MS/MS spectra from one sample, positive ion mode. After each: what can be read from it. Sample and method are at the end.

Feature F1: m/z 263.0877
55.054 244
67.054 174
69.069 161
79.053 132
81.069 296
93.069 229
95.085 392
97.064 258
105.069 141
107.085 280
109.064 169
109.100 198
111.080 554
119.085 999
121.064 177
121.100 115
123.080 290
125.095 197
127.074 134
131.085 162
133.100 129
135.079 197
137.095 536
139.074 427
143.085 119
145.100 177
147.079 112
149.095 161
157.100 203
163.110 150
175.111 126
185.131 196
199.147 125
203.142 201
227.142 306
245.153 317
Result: Ion formula probably C12H16NaO5+. tR 12.2 min.
Annotated peaks: m/z 55.054 C4H7+ | m/z 67.054 C5H7+ | m/z 69.069 C5H9+ | m/z 79.053 C6H7+ | m/z 81.069 C6H9+ | m/z 93.069 C7H9+ | m/z 95.085 C7H11+ | m/z 97.064 C6H9O+ | m/z 105.069 C8H9+ | m/z 107.085 C8H11+ | m/z 109.064 C7H9O+ | m/z 109.100 C8H13+ | m/z 111.080 C7H11O+ | m/z 119.085 C9H11+ | m/z 121.064 C8H9O+ | m/z 121.100 C9H13+ | m/z 123.080 C8H11O+ | m/z 125.095 C8H13O+ | m/z 127.074 C7H11O2+ | m/z 131.085 C10H11+ | m/z 133.100 C10H13+ | m/z 135.079 C9H11O+ | m/z 137.095 C9H13O+ | m/z 139.074 C8H11O2+ | m/z 143.085 C11H11+ | m/z 145.100 C11H13+ | m/z 147.079 C10H11O+ | m/z 149.095 C10H13O+

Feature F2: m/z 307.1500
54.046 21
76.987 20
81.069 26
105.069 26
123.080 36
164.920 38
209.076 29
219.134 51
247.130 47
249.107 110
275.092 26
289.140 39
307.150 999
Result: Ion formula probably C15H24NaO5+. tR 12.3 min.
Annotated peaks: m/z 76.987 CHO4+ | m/z 81.069 C6H9+ | m/z 105.069 C8H9+ | m/z 123.080 C8H11O+ | m/z 209.076 C9H14NaO4+ (C6H10O lost) | m/z 219.134 C12H20NaO2+ (C3H4O3 lost) | m/z 247.130 C13H20NaO3+ (C2H4O2 lost) | m/z 249.107 C12H18NaO4+ (C3H6O lost) | m/z 289.140 C15H22NaO4+ (H2O lost) | m/z 307.150 C15H24NaO5+ (precursor)

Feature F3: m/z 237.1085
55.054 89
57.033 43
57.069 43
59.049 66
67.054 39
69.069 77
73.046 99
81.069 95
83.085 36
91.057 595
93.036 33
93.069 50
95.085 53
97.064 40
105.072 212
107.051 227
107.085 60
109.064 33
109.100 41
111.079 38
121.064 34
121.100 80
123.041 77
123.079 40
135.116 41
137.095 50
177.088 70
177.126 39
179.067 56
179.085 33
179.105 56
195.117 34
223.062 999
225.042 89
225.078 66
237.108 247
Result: Reads as siloxane background ion. tR 12.3 min.

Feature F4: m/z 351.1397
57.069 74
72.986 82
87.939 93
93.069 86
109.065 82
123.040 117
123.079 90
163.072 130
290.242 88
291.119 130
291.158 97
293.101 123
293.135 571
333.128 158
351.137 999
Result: Ion formula probably C16H24NaO7+. tR 12.3 min.
Annotated peaks: m/z 57.069 C4H9+ | m/z 93.069 C7H9+ | m/z 109.065 C7H9O+ | m/z 123.040 C5H8NaO2+ | m/z 123.079 C8H11O+ | m/z 163.072 C8H12NaO2+ | m/z 333.128 C16H22NaO6+ (H2O lost) | m/z 351.137 C16H24NaO7+ (precursor)
Candidates for C16H24O7 [M+Na]+, with the chance of each: 12% O=C(O)CC=CCC1C(O)CC(O)C1CCC(=O)CCC(=O)O | 88% none of these

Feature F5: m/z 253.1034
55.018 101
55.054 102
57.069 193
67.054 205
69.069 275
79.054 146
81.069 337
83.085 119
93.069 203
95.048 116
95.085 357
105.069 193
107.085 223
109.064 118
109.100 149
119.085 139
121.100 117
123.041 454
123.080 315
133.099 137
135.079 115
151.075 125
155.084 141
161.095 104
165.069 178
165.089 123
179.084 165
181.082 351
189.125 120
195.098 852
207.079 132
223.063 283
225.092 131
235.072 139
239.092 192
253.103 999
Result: Ion formula probably C11H18NaO5+. tR 12.3 min.
Annotated peaks: m/z 55.018 C3H3O+ | m/z 55.054 C4H7+ | m/z 57.069 C4H9+ | m/z 67.054 C5H7+ | m/z 69.069 C5H9+ | m/z 79.054 C6H7+ | m/z 81.069 C6H9+ | m/z 83.085 C6H11+ | m/z 93.069 C7H9+ | m/z 95.048 C6H7O+ | m/z 95.085 C7H11+ | m/z 105.069 C8H9+ | m/z 107.085 C8H11+ | m/z 109.064 C7H9O+ | m/z 109.100 C8H13+ | m/z 119.085 C9H11+ | m/z 121.100 C9H13+ | m/z 123.041 C5H8NaO2+ | m/z 123.080 C8H11O+ | m/z 133.099 C10H13+ | m/z 135.079 C9H11O+ | m/z 151.075 C9H11O2+ | m/z 161.095 C11H13O+ (H5NaO4 lost) | m/z 165.089 C10H13O2+ (CH5NaO3 lost) | m/z 181.082 C8H14NaO3+ (C3H4O2 lost) | m/z 195.098 C9H16NaO3+ (C2H2O2 lost) | m/z 253.103 C11H18NaO5+ (precursor)

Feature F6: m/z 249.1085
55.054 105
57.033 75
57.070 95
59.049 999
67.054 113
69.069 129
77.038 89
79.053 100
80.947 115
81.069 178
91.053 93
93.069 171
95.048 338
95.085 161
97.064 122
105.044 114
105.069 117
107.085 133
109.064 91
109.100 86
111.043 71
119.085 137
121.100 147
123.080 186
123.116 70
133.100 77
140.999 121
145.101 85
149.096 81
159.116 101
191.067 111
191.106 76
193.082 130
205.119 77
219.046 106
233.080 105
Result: Ion formula probably C12H18NaO4+. tR 12.3 min.
Annotated peaks: m/z 55.054 C4H7+ | m/z 57.033 C3H5O+ | m/z 57.070 C4H9+ | m/z 59.049 C3H7O+ | m/z 67.054 C5H7+ | m/z 69.069 C5H9+ | m/z 77.038 C6H5+ | m/z 79.053 C6H7+ | m/z 81.069 C6H9+ | m/z 91.053 C7H7+ | m/z 93.069 C7H9+ | m/z 95.048 C6H7O+ | m/z 95.085 C7H11+ | m/z 97.064 C6H9O+ | m/z 105.069 C8H9+ | m/z 107.085 C8H11+ | m/z 109.064 C7H9O+ | m/z 109.100 C8H13+ | m/z 111.043 C6H7O2+ | m/z 119.085 C9H11+ | m/z 121.100 C9H13+ | m/z 123.080 C8H11O+ | m/z 123.116 C9H15+ | m/z 133.100 C10H13+ | m/z 145.101 C11H13+ | m/z 149.096 C10H13O+ | m/z 191.067 C9H12NaO3+ (C3H6O lost) | m/z 191.106 C12H15O2+ (H3NaO2 lost) | m/z 193.082 C9H14NaO3+ (C3H4O lost) | m/z 205.119 C11H18NaO2+ (CO2 lost)

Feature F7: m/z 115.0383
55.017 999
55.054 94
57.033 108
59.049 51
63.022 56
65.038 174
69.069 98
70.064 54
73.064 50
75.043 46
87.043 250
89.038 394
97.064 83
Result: C5H7O3+; most likely C5H6O3 as [M+H]+. No structure assigned. tR 12.2 min.
Annotated peaks: m/z 55.017 C3H3O+ (C2H4O2 lost) | m/z 57.033 C3H5O+ (C2H2O2 lost) | m/z 59.049 C3H7O+ (C2O2 lost) | m/z 87.043 C4H7O2+ (CO lost)
Candidates for C5H6O3 [M+H]+, with the chance of each: 7% CC1=C(O)C(=O)CO1 | 4% 2-methoxy-2H-furan-5-one, COC1C=CC(=O)O1 | 4% 3-methoxy-2(5h)-furanone, COC1=CCOC1=O | 4% 4-Methoxy-2(5H)-furanone, COC1=CC(=O)OC1 | 81% none of these

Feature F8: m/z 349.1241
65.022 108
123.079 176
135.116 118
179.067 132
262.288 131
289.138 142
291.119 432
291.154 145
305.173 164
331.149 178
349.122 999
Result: Ion formula probably C16H22NaO7+. tR 12.3 min.
Annotated peaks: m/z 65.022 CH5O3+ | m/z 123.079 C8H11O+ | m/z 135.116 C10H15+ | m/z 179.067 C8H12NaO3+ | m/z 349.122 C16H22NaO7+ (precursor)

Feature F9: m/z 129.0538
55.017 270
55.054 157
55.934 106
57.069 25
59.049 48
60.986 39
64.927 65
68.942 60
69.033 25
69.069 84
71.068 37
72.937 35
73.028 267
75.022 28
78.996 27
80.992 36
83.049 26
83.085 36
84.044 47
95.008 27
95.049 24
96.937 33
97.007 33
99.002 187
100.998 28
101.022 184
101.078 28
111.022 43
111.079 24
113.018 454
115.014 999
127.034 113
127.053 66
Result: Ion formula probably C6H9O3+. tR 12.2 min.

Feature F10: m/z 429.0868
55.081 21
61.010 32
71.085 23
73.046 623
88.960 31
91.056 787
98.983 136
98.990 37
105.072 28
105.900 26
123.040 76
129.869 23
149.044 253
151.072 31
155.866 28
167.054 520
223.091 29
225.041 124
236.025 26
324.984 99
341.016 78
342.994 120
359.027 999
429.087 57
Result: Reads as siloxane background ion. tR 12.3 min.

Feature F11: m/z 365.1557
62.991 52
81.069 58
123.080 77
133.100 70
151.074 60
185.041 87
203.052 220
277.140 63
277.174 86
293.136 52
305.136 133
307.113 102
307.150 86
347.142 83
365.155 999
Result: Ion formula probably C17H26NaO7+. tR 12.2 min.
Annotated peaks: m/z 81.069 C6H9+ | m/z 123.080 C8H11O+ | m/z 133.100 C10H13+ | m/z 151.074 C9H11O2+ | m/z 185.041 C6H10NaO5+ | m/z 203.052 C6H12NaO6+ | m/z 293.136 C16H21O5+ (CH5NaO2 lost) | m/z 305.136 C17H21O5+ (H5NaO2 lost) | m/z 307.113 C14H20NaO6+ (C3H6O lost) | m/z 347.142 C17H24NaO6+ (H2O lost) | m/z 365.155 C17H26NaO7+ (precursor)

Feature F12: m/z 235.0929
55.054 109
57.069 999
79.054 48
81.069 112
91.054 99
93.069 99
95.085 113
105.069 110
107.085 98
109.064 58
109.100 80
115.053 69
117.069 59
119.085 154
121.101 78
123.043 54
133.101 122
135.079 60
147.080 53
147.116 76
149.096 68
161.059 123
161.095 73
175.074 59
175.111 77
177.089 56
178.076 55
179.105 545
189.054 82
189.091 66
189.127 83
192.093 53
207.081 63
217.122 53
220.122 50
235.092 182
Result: Ion formula probably C11H16NaO4+. tR 12.3 min.
Annotated peaks: m/z 55.054 C4H7+ | m/z 57.069 C4H9+ | m/z 79.054 C6H7+ | m/z 81.069 C6H9+ | m/z 91.054 C7H7+ | m/z 93.069 C7H9+ | m/z 95.085 C7H11+ | m/z 105.069 C8H9+ | m/z 107.085 C8H11+ | m/z 109.064 C7H9O+ | m/z 109.100 C8H13+ | m/z 115.053 C9H7+ | m/z 117.069 C9H9+ | m/z 119.085 C9H11+ | m/z 121.101 C9H13+ | m/z 123.043 C7H7O2+ | m/z 133.101 C10H13+ | m/z 135.079 C9H11O+ | m/z 147.080 C10H11O+ (CH5NaO3 lost) | m/z 149.096 C10H13O+ (CH3NaO3 lost) | m/z 161.059 C10H9O2+ (CH7NaO2 lost) | m/z 161.095 C11H13O+ (H3NaO3 lost) | m/z 175.074 C11H11O2+ (H5NaO2 lost) | m/z 177.089 C11H13O2+ (H3NaO2 lost) | m/z 235.092 C11H16NaO4+ (precursor)

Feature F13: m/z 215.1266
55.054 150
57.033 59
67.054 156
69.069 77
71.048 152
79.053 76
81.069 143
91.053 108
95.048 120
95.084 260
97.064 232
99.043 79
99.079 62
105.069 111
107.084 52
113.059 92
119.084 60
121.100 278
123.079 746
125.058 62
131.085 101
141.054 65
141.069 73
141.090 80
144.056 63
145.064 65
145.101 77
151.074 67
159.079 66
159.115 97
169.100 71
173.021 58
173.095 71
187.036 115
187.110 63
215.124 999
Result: Neutral losses: C6H10O4 to 69.069. Ranked ion formulas (unconfirmed): C11H19O4+, score 0.82. Assuming C11H19O4+: fragments: 151.074 C9H11O2+, 145.064 C10H9O+, 141.090 C8H13O2+, 141.054 C7H9O3+, 131.085 C10H11+, 125.058 C7H9O2+, 123.079 C8H11O+, 121.100 C9H13+, 119.084 C9H11+, 113.059 C6H9O2+, 107.084 C8H11+, 105.069 C8H9+, 99.079 C6H11O+, 99.043 C5H7O2+, 97.064 C6H9O+, 95.084 C7H11+, 95.048 C6H7O+, 91.053 C7H7+, 81.069 C6H9+, 79.053 C6H7+, 71.048 C4H7O+, 69.069 C5H9+, 67.054 C5H7+, 57.033 C3H5O+, 55.054 C4H7+. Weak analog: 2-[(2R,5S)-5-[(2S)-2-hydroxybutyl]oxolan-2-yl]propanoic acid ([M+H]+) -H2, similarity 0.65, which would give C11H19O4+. tR 12.3 min.

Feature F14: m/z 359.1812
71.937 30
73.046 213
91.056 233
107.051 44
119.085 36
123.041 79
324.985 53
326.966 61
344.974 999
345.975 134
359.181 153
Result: Ion formula probably C19H28NaO5+. This ion alone may not settle the call. Much of the strong signal is not assigned to this ion. tR 12.2 min.

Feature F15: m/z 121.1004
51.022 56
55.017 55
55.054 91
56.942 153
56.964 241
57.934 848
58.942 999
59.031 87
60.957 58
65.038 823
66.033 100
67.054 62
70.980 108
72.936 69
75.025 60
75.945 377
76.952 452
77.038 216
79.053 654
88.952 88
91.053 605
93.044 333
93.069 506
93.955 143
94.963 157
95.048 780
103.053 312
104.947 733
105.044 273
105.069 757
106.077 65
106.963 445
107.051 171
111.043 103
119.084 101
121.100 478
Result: Composition C9H13+; not identified further. Possibly formed in the source. Much of the strong signal is not assigned to this ion. tR 12.3 min.

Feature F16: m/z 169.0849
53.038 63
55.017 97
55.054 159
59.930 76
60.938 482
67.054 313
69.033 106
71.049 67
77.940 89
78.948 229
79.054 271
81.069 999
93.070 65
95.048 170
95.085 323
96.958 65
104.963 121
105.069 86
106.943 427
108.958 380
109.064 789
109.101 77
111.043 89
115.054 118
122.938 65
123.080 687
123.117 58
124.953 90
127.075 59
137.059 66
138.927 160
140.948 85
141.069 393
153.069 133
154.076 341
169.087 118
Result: C9H13O3+; most likely C9H12O3 as [M+H]+. No structure assigned. tR 12.2 min.
Annotated peaks: m/z 53.038 C4H5+ | m/z 55.017 C3H3O+ | m/z 55.054 C4H7+ | m/z 67.054 C5H7+ | m/z 69.033 C4H5O+ | m/z 71.049 C4H7O+ (C5H6O2 lost) | m/z 79.054 C6H7+ (C3H6O3 lost) | m/z 81.069 C6H9+ (C3H4O3 lost) | m/z 93.070 C7H9+ (C2H4O3 lost) | m/z 95.048 C6H7O+ (C3H6O2 lost) | m/z 95.085 C7H11+ (C2H2O3 lost) | m/z 105.069 C8H9+ (CH2O2 + H2O lost) | m/z 109.064 C7H9O+ (C2H4O2 lost) | m/z 111.043 C6H7O2+ (C3H6O lost) | m/z 115.054 C9H7+ (3 H2O lost) | m/z 123.080 C8H11O+ (CH2O2 lost) | m/z 127.075 C7H11O2+ (C2H2O lost) | m/z 137.059 C8H9O2+ (CH4O lost)

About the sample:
Instrument: Orbitrap Fusion Lumos
Study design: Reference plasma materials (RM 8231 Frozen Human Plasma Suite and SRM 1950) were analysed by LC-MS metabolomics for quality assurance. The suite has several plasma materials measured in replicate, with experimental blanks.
Method: C18 HSS T3, positive mode
Run type: blank
Data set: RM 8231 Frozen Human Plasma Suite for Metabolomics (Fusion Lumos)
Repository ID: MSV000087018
